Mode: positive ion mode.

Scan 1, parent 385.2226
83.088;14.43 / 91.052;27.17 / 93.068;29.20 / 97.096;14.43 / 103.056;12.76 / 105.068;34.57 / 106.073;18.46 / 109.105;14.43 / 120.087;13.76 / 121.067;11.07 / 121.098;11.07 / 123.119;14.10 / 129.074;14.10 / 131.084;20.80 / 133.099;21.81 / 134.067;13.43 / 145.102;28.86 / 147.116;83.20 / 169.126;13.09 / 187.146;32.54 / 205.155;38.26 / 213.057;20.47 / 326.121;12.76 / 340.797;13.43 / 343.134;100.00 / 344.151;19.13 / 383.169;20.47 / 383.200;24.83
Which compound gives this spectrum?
Likely formula C20H32O7 ([M+H]+, ion C20H33O7+). Some main peaks are unassigned, so the spectrum may be mixed. Retention time: 216 s.

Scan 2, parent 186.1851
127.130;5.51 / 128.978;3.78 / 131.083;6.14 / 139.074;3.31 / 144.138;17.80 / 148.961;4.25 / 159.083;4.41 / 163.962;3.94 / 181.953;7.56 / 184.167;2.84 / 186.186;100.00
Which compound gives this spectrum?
Likely formula C11H23NO ([M+H]+, ion C11H24NO+). Retention time: 218 s.

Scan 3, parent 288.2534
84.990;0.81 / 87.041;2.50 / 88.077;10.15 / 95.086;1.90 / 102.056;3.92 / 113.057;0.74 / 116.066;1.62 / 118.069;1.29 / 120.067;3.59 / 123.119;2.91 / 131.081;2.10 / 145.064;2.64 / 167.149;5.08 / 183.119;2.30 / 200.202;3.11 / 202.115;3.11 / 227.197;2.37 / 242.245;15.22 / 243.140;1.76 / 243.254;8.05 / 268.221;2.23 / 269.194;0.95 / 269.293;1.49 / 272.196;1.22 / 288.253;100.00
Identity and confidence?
Likely formula C16H33NO3 ([M+H]+, ion C16H34NO3+). Retention time: 219 s.

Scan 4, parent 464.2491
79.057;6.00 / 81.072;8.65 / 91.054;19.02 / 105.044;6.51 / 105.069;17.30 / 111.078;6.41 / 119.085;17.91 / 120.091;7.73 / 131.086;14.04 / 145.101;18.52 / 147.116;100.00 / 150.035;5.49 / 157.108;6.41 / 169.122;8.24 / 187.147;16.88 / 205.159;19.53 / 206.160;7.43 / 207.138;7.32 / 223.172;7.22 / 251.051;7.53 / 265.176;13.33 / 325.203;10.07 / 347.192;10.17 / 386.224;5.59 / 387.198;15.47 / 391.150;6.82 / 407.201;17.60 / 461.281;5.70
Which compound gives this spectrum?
Likely formula C21H34O10 ([M+NH4]+, ion C21H38NO10+). Estimated probability 0.87. Retention time: 213 s.
Peak formulas, by exact mass: 91.054: C7H7+ | 105.069: C8H9+ | 119.085: C9H11+ | 131.086: C10H11+ | 145.101: C11H13+ | 147.116: C11H15+ | 169.122: C10H17O2+ | 187.147: C14H19+ | 205.159: C14H21O+ | 207.138: C13H19O2+ | 325.203: C18H29O5+

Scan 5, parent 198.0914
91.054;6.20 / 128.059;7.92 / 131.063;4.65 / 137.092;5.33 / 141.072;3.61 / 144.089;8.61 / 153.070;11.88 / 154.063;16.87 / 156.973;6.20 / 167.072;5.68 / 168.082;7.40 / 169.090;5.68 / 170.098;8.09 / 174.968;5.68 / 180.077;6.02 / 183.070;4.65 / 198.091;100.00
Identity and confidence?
Tentative composition C13H12NO+. Retention time: 212 s.

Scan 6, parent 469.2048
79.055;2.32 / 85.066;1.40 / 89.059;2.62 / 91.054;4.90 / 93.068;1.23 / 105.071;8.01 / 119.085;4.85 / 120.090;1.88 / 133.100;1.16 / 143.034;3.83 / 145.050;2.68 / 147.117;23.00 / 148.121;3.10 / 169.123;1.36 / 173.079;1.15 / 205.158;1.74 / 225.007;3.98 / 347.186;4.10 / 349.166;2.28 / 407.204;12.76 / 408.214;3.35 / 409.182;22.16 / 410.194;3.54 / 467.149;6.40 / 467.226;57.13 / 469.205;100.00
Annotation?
Ion formula C21H34NaO10+; adduct and structure open. Another ion of the same compound would help confirm this. Retention time: 213 s.

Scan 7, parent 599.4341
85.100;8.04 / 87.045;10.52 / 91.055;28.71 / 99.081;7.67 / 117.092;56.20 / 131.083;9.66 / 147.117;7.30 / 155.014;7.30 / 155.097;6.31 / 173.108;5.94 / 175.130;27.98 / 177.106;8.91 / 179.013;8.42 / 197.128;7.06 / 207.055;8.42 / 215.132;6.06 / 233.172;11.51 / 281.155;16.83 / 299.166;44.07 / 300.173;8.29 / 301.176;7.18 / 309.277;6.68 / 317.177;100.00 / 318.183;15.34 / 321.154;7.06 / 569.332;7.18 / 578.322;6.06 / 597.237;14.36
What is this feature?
Tentative composition C30H63O11+. A better scan would help confirm this. Retention time: 217 s.

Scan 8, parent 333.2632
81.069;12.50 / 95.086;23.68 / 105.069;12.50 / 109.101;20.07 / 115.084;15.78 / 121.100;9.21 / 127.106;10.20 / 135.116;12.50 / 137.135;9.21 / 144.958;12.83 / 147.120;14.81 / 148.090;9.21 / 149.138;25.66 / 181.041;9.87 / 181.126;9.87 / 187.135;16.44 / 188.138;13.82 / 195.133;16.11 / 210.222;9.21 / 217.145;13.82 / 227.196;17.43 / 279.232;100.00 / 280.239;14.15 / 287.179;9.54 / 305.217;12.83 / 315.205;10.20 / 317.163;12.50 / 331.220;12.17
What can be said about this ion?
Tentative composition C18H37O5+. Retention time: 213 s.

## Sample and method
Species: Homo sapiens
Mass spectrometer: maXis
Preparation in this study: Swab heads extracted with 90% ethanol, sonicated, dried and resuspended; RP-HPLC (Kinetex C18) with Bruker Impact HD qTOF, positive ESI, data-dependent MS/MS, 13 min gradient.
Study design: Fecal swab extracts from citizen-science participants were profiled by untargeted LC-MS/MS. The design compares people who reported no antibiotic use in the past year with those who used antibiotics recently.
Method: RP C18 LC-MS/MS positive, maXis qTOF
Extract: 90% ethanol
Material: feces (swab extract)
Study: AMG 500 antibiotics 09222016
